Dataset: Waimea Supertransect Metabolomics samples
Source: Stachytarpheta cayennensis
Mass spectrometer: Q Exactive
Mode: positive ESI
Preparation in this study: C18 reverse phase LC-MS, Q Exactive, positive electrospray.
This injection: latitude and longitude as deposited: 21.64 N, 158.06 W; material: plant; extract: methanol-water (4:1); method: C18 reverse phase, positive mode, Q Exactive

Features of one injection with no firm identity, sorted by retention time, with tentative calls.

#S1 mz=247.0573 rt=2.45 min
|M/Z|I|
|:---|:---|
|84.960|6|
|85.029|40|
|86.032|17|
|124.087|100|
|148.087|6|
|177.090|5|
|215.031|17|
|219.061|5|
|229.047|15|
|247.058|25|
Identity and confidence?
Ion formula probably C11H12NaO5+. This ion alone may not settle the call.

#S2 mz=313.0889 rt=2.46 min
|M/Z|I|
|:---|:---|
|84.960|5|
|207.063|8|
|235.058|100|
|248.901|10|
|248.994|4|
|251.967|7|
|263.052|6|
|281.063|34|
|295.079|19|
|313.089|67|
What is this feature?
Ion formula probably C12H18NaO8+. This ion alone may not settle the call. Confidence 0.62.
Peaks: 207.063 C9H12NaO4+; 235.058 C10H12NaO5+ loss of C2H6O3; 281.063 C11H14NaO7+ loss of CH4O; 295.079 C12H16NaO7+ loss of H2O; 313.089 C12H18NaO8+ (precursor)

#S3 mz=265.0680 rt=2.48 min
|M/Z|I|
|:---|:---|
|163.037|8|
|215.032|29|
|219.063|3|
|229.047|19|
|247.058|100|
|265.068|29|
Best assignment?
Ion formula probably C11H14NaO6+. Confidence 0.68.
Ranked candidates for C11H14O6 [M+Na]+: 0.11 COC(=O)C1=COC(O)C2C(CO)=CCC12O (in silico); 0.06 COC(=O)C1=COC(O)=C2C(C)(O)CCC12O; 0.06 COC(=O)C1=COC(O)C2C(C)=CC(O)C12O; 0.05 COC(=O)C1=COC(O)C2C1C=CC2(O)CO; 0.72 something else
Peaks: 163.037 C7H8NaO3+; 247.058 C11H12NaO5+ loss of H2O; 265.068 C11H14NaO6+ (precursor)

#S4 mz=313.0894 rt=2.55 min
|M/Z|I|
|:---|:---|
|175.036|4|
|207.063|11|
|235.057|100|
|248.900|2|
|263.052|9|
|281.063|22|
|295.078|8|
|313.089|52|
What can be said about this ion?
Ion formula probably C12H18NaO8+. This ion alone may not settle the call. Confidence 0.70.
Peaks: 175.036 C8H8NaO3+; 207.063 C9H12NaO4+; 235.057 C10H12NaO5+ loss of C2H6O3; 281.063 C11H14NaO7+ loss of CH4O; 295.078 C12H16NaO7+ loss of H2O; 313.089 C12H18NaO8+ (precursor)

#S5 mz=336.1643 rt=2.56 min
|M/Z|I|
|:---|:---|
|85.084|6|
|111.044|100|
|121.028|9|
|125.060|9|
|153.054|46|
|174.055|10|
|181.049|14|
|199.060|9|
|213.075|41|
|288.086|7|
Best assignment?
Low-mass fragments fit 153.054 C8H9O3+, 125.060 C7H9O2+, 111.044 C6H7O2+. No confident formula. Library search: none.

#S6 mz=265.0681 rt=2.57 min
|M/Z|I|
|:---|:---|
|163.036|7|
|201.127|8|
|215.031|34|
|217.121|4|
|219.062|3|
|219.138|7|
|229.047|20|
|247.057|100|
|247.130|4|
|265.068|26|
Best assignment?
Ion formula probably C11H14NaO6+. Confidence 0.68.
Ranked candidates for C11H14O6 [M+Na]+: 0.11 COC(=O)C1=COC(O)C2C(CO)=CCC12O (in silico); 0.06 COC(=O)C1=COC(O)=C2C(C)(O)CCC12O; 0.06 COC(=O)C1=COC(O)C2C(C)=CC(O)C12O; 0.05 COC(=O)C1=COC(O)C2C1C=CC2(O)CO; 0.72 something else
Peaks: 163.036 C7H8NaO3+; 247.057 C11H12NaO5+ loss of H2O; 265.068 C11H14NaO6+ (precursor)

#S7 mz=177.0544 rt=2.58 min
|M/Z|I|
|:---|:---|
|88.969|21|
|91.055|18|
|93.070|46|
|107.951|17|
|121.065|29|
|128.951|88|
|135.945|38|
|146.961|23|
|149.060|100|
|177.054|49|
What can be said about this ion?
Ion formula probably C10H9O3+.

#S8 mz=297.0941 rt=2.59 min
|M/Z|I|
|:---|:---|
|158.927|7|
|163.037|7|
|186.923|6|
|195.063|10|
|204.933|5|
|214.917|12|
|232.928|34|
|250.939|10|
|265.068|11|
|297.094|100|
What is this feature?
Likely formula C12H18O7 ([M+Na]+, ion C12H18NaO7+).

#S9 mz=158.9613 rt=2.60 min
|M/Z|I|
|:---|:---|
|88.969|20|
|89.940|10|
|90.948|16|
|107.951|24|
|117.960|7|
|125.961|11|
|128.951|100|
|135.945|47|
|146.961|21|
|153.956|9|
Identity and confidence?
Likely inorganic or metal-containing ion. Confidence 0.80.

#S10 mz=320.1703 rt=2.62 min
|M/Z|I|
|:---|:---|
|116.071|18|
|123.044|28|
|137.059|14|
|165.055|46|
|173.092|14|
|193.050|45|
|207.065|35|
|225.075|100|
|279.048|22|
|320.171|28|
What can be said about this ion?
Ion formula probably C14H26NO7+. Confidence 0.60.
Peaks: 123.044 C7H7O2+; 137.059 C8H9O2+; 165.055 C9H9O3+; 207.065 C11H11O4+; 225.075 C11H13O5+ loss of C3H13NO2; 320.171 C14H26NO7+ (precursor)

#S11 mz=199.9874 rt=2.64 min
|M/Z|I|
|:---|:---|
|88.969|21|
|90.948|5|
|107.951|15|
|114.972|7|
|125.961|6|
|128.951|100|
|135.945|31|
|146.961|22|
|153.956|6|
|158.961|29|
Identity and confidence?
Likely inorganic or metal-containing ion. Confidence 0.80.

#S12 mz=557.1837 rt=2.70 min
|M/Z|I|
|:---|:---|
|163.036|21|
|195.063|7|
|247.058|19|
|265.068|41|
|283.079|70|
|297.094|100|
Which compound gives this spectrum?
Ion formula probably C23H34NaO14+. Confidence 0.50.
Peaks: 163.036 C7H8NaO3+; 195.063 C8H12NaO4+; 247.058 C11H12NaO5+; 265.068 C11H14NaO6+; 283.079 C11H16NaO7+; 297.094 C12H18NaO7+

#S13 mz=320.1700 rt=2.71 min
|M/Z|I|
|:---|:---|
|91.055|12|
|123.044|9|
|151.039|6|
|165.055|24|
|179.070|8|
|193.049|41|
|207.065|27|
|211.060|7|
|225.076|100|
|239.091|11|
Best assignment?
Ion formula probably C14H26NO7+. Confidence 0.60.
Peaks: 91.055 C7H7+; 123.044 C7H7O2+; 151.039 C8H7O3+; 165.055 C9H9O3+; 207.065 C11H11O4+; 225.076 C11H13O5+ loss of C3H13NO2

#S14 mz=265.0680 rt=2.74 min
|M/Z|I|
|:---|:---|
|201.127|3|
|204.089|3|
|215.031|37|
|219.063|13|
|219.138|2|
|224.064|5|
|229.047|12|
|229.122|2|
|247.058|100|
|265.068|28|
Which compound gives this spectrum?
Ion formula probably C11H14NaO6+. Confidence 0.68.
Ranked candidates for C11H14O6 [M+Na]+: 0.11 COC(=O)C1=COC(O)C2C(CO)=CCC12O (in silico); 0.06 COC(=O)C1=COC(O)=C2C(C)(O)CCC12O; 0.06 COC(=O)C1=COC(O)C2C(C)=CC(O)C12O; 0.05 COC(=O)C1=COC(O)C2C1C=CC2(O)CO; 0.72 something else
Peaks: 219.063 C10H12NaO4+ loss of CH2O2; 247.058 C11H12NaO5+ loss of H2O; 265.068 C11H14NaO6+ (precursor)

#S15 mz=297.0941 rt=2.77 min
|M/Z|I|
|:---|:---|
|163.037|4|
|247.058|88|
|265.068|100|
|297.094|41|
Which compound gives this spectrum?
Ion formula probably C12H18NaO7+. Confidence 0.79.
Peaks: 163.037 C7H8NaO3+; 265.068 C11H14NaO6+ loss of CH4O; 297.094 C12H18NaO7+ (precursor)

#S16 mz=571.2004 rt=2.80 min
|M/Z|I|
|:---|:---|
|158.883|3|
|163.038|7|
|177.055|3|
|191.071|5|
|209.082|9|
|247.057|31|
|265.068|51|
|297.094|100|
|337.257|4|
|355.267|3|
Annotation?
Ion formula probably C24H36NaO14+. Confidence 0.74.
Peaks: 163.038 C7H8NaO3+; 191.071 C11H11O3+; 209.082 C11H13O4+; 247.057 C11H12NaO5+; 265.068 C11H14NaO6+; 297.094 C12H18NaO7+

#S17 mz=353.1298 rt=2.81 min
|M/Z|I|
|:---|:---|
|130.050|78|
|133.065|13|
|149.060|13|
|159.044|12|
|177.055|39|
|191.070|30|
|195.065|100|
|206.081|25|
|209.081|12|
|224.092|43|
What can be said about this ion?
Probably not a sample metabolite as such: calcium adduct ion, CaC16H26N2O2Cl+. A better scan would help confirm this. Confidence 0.69.

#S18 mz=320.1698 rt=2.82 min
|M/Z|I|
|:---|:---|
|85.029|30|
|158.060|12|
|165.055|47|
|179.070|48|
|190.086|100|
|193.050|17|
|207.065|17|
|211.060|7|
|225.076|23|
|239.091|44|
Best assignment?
Ion formula probably C14H26NO7+. This ion alone may not settle the call. Confidence 0.65.
Peaks: 85.029 C4H5O2+; 158.060 C10H8NO+; 165.055 C9H9O3+; 190.086 C11H12NO2+; 207.065 C11H11O4+; 225.076 C11H13O5+ loss of C3H13NO2; 239.091 C12H15O5+ loss of C2H11NO2

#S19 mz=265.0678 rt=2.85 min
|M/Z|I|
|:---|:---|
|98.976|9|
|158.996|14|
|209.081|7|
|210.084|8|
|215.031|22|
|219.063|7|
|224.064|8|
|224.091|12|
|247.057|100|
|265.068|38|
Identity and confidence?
Ion formula probably C11H14NaO6+. This ion alone may not settle the call. Confidence 0.62.
Peaks: 219.063 C10H12NaO4+ loss of CH2O2; 247.057 C11H12NaO5+ loss of H2O; 265.068 C11H14NaO6+ (precursor)

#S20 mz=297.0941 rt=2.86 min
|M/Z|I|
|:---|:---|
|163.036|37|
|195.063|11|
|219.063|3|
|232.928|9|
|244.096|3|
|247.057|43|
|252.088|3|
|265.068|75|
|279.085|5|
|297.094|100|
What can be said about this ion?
Ion formula probably C12H18NaO7+. Confidence 0.79.
Peaks: 163.036 C7H8NaO3+; 195.063 C8H12NaO4+; 219.063 C10H12NaO4+ loss of C2H6O3; 265.068 C11H14NaO6+ loss of CH4O; 279.085 C12H16NaO6+ loss of H2O; 297.094 C12H18NaO7+ (precursor)

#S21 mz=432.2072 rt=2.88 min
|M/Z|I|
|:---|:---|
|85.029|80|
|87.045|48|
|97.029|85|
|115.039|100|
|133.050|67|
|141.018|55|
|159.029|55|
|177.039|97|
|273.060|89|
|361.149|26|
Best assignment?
Likely formula C16H30O12 ([M+NH4]+, ion C16H34NO12+). Confidence 0.74.
Peaks: 85.029 C4H5O2+; 87.045 C4H7O2+; 97.029 C5H5O2+; 115.039 C5H7O3+; 133.050 C5H9O4+; 141.018 C6H5O4+; 159.029 C6H7O5+; 177.039 C6H9O6+; 361.149 C16H25O9+ loss of H9NO3

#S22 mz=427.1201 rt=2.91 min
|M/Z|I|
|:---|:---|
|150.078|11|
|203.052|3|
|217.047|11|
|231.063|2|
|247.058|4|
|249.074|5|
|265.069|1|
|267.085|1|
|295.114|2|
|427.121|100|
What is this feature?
Likely formula C17H24O11 ([M+Na]+, ion C17H24NaO11+). Confidence 0.81.
Peaks: 203.052 C6H12NaO6+; 217.047 C10H10NaO4+; 231.063 C11H12NaO4+; 247.058 C11H12NaO5+; 249.074 C11H14NaO5+; 265.069 C11H14NaO6+; 267.085 C11H16NaO6+; 427.121 C17H24NaO11+ (precursor)

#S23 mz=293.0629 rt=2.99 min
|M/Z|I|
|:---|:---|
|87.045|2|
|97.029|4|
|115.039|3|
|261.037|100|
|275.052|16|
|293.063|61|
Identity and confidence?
Likely formula C12H14O7 ([M+Na]+, ion C12H14NaO7+). Confidence 0.84.
Peaks: 97.029 C5H5O2+; 261.037 C11H10NaO6+ loss of CH4O; 275.052 C12H12NaO6+ loss of H2O; 293.063 C12H14NaO7+ (precursor)

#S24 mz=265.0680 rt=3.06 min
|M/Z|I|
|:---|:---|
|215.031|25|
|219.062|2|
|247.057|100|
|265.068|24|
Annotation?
Ion formula probably C11H14NaO6+. Confidence 0.68.
Ranked candidates for C11H14O6 [M+Na]+: 0.11 COC(=O)C1=COC(O)C2C(CO)=CCC12O (in silico); 0.06 COC(=O)C1=COC(O)=C2C(C)(O)CCC12O; 0.06 COC(=O)C1=COC(O)C2C(C)=CC(O)C12O; 0.05 COC(=O)C1=COC(O)C2C1C=CC2(O)CO; 0.72 something else
Peaks: 247.057 C11H12NaO5+ loss of H2O; 265.068 C11H14NaO6+ (precursor)

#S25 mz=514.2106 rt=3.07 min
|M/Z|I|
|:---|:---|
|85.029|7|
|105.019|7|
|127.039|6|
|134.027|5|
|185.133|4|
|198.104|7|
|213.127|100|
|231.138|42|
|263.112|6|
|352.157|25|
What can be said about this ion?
Likely formula C24H35NO9S ([M+H]+, ion C24H36NO9S+). Confidence 0.83.
Peaks: 85.029 C4H5O2+; 105.019 C3H5O4+; 127.039 C6H7O3+; 134.027 C4H8NO2S+; 185.133 C14H17+; 213.127 C15H17O+; 231.138 C15H19O2+; 352.157 C18H26NO4S+

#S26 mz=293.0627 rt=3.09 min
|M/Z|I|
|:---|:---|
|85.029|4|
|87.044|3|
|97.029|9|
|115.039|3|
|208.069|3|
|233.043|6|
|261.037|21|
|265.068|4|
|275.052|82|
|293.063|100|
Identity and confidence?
Likely formula C12H14O7 ([M+Na]+, ion C12H14NaO7+). Confidence 0.89.
Peaks: 85.029 C4H5O2+; 97.029 C5H5O2+; 233.043 C10H10NaO5+ loss of C2H4O2; 261.037 C11H10NaO6+ loss of CH4O; 275.052 C12H12NaO6+ loss of H2O; 293.063 C12H14NaO7+ (precursor)

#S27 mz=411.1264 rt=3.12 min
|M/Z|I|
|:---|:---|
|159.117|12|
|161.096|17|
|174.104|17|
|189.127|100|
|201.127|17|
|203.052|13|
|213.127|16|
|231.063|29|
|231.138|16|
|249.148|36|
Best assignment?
Likely formula C17H24O10 ([M+Na]+, ion C17H24NaO10+). Confidence 0.90.
Peaks: 159.117 C12H15+; 161.096 C11H13O+; 174.104 C12H14O+•; 189.127 C13H17O+; 201.127 C14H17O+; 203.052 C6H12NaO6+; 213.127 C15H17O+; 231.063 C11H12NaO4+; 231.138 C15H19O2+; 249.148 C15H21O3+

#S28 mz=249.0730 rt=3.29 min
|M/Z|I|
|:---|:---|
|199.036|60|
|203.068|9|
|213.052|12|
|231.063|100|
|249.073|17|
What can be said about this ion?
Tentatively Genipin, COC(=O)C1=COC(O)C2C(CO)=CCC12 (C11H14O5, [M+Na]+). Likely class: Prenol lipids. Confidence 0.58.
Ranked candidates for C11H14O5 [M+Na]+: 0.58 Genipin, COC(=O)C1=COC(O)C2C(CO)=CCC12; 0.07 COC(=O)C1=C2CCC(C)=C2C(O)OC1O; 0.35 something else
Peaks: 203.068 C10H12NaO3+ loss of CH2O2; 231.063 C11H12NaO4+ loss of H2O; 249.073 C11H14NaO5+ (precursor)

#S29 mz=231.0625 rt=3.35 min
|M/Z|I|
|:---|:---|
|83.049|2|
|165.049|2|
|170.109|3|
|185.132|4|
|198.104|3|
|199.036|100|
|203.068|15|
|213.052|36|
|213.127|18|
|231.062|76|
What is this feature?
Ion formula probably C11H12NaO4+. Confidence 0.67.
Peaks: 199.036 C10H8NaO3+ loss of CH4O; 203.068 C10H12NaO3+ loss of CO; 213.052 C11H10NaO3+ loss of H2O; 231.062 C11H12NaO4+ (precursor)

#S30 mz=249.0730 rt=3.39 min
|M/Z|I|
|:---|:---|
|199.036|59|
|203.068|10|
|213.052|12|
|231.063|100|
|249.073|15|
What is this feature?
Tentatively Genipin, COC(=O)C1=COC(O)C2C(CO)=CCC12 (C11H14O5, [M+Na]+). Likely class: Prenol lipids. Confidence 0.58.
Ranked candidates for C11H14O5 [M+Na]+: 0.58 Genipin, COC(=O)C1=COC(O)C2C(CO)=CCC12; 0.07 COC(=O)C1=C2CCC(C)=C2C(O)OC1O; 0.35 something else
Peaks: 203.068 C10H12NaO3+ loss of CH2O2; 231.063 C11H12NaO4+ loss of H2O; 249.073 C11H14NaO5+ (precursor)

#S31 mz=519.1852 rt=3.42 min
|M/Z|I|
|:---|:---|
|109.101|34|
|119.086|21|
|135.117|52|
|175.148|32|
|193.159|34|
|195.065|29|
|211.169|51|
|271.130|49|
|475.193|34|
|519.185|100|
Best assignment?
Likely formula C24H32O11 ([M+Na]+, ion C24H32NaO11+). A better scan would help confirm this. Confidence 0.84.
Peaks: 109.101 C8H13+; 119.086 C9H11+; 135.117 C10H15+; 175.148 C13H19+; 193.159 C13H21O+; 195.065 C10H11O4+; 211.169 C13H23O2+; 271.130 C15H20NaO3+; 475.193 C23H32NaO9+ loss of CO2; 519.185 C24H32NaO11+ (precursor)

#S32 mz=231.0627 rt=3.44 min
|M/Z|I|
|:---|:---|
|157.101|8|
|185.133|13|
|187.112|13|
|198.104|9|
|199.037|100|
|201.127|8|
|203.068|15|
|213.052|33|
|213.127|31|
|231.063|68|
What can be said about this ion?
Likely formula C11H12O4 ([M+Na]+, ion C11H12NaO4+). A better scan would help confirm this. Confidence 0.79.
Peaks: 199.037 C10H8NaO3+ loss of CH4O; 203.068 C10H12NaO3+ loss of CO; 213.052 C11H10NaO3+ loss of H2O; 231.063 C11H12NaO4+ (precursor)

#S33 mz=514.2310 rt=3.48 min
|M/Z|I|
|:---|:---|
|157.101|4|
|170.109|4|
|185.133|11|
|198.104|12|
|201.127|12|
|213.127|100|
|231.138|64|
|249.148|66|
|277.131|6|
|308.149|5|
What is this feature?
Ranked ion formulas (unconfirmed): C21H40NO11S+ 0.16. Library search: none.

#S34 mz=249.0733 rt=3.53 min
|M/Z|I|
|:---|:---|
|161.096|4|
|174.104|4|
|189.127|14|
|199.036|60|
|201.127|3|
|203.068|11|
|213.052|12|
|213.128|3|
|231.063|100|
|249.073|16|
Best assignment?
Tentatively Genipin, COC(=O)C1=COC(O)C2C(CO)=CCC12 (C11H14O5, [M+Na]+). Confidence 0.59.
Ranked candidates for C11H14O5 [M+Na]+: 0.59 Genipin, COC(=O)C1=COC(O)C2C(CO)=CCC12; 0.05 COC(=O)C1=C2CCC(C)=C2C(O)OC1O; 0.36 something else
Peaks: 203.068 C10H12NaO3+ loss of CH2O2; 231.063 C11H12NaO4+ loss of H2O; 249.073 C11H14NaO5+ (precursor)
